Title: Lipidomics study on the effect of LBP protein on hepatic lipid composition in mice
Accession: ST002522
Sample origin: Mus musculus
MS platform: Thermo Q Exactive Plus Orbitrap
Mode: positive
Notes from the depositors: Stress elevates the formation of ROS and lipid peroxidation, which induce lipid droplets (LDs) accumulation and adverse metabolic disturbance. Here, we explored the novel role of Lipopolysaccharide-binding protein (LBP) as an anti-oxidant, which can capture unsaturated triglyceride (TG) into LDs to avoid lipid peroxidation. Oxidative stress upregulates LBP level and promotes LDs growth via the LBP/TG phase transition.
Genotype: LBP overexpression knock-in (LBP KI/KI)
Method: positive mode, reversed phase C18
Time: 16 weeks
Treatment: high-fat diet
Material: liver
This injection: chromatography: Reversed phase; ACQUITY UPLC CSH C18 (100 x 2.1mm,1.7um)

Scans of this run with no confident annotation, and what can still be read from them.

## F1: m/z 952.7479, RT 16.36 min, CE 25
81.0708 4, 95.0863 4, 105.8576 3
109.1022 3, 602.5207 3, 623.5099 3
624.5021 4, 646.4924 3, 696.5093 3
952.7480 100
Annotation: Tentative composition C61H100NaO6+. Likely class: Glycerolipids. The selected precursor is its M+1 isotope peak. The spectrum may be mixed.

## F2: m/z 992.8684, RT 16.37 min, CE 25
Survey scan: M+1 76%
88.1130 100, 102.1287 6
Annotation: Tentative composition C64H114NO6+.

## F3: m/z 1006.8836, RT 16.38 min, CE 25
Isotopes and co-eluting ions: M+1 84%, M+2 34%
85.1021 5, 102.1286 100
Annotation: Tentative composition C65H116NO6+.
Assigned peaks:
- 85.1021 = C6H13+

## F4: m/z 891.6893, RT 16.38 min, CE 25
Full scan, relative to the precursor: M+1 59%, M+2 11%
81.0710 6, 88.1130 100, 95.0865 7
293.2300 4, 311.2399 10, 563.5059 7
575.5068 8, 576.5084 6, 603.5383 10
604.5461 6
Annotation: Tentative composition C55H96KO6+. This ion alone may not settle the call.

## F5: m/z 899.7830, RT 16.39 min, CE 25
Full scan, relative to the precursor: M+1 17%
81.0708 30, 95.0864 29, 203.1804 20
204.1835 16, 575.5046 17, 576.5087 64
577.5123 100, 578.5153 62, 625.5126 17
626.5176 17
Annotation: Tentative composition C56H103N2O6+. This ion alone may not settle the call.
Assigned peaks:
- 626.5176 = C40H68NO4+
- 625.5126 = C40H67NO4+•
- 577.5123 = C36H67NO4+•
- 575.5046 = C32H67N2O6+
- 203.1804 = C15H23+
- 95.0864 = C7H11+
- 81.0708 = C6H9+

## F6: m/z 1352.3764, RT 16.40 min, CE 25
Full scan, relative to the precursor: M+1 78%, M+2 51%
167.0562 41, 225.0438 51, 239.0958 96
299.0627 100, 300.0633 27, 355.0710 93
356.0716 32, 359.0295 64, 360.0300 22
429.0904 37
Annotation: Reads as siloxane background ion.

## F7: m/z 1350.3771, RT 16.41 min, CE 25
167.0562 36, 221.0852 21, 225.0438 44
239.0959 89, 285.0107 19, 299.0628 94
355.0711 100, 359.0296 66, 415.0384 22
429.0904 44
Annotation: Reads as siloxane background ion.

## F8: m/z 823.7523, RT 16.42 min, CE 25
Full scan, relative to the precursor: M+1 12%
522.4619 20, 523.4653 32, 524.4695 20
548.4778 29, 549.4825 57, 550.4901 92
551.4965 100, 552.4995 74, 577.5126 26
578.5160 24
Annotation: Tentative composition C50H99N2O6+. This ion alone may not settle the call.

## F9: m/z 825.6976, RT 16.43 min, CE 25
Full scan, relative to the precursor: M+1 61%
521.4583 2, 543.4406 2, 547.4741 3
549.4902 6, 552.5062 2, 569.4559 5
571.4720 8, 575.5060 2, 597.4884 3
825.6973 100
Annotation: Tentative composition C51H94NaO6+.
Assigned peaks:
- 825.6973 = C51H94NaO6+ (precursor)
- 597.4884 = C37H66NaO4+
- 571.4720 = C35H64NaO4+
- 547.4741 = C33H64NaO4+
- 543.4406 = C33H60NaO4+
- 521.4583 = C31H62NaO4+

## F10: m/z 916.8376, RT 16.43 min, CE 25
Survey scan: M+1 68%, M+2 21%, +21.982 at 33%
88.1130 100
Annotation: Tentative composition C58H110NO6+. Likely class: Glycerolipids.

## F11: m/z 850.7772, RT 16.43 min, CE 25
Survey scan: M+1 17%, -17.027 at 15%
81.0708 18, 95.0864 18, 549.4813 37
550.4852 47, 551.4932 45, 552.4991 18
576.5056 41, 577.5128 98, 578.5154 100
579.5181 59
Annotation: Tentative composition C53H102NO6+. The selected precursor is its M+2 isotope peak.

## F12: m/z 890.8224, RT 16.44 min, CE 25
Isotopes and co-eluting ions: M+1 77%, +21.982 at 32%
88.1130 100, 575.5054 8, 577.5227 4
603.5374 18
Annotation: Tentative composition C56H108NO6+.
Assigned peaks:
- 603.5374 = C39H71O4+
- 577.5227 = C37H69O4+

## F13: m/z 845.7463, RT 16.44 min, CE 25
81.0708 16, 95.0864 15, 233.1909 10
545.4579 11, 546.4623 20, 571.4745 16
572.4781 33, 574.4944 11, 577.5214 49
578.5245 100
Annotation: Composition C53H98NO6+; not identified further. The selected precursor is its M+1 isotope peak.

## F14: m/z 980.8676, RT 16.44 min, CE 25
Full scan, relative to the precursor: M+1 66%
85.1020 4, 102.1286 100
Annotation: Tentative composition C63H114NO6+.

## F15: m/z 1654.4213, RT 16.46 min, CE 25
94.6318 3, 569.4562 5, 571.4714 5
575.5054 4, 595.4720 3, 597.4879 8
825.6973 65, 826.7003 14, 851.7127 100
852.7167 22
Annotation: Tentative composition C106H189O12+. This ion alone may not settle the call. Much of the strong signal is not assigned to this ion.
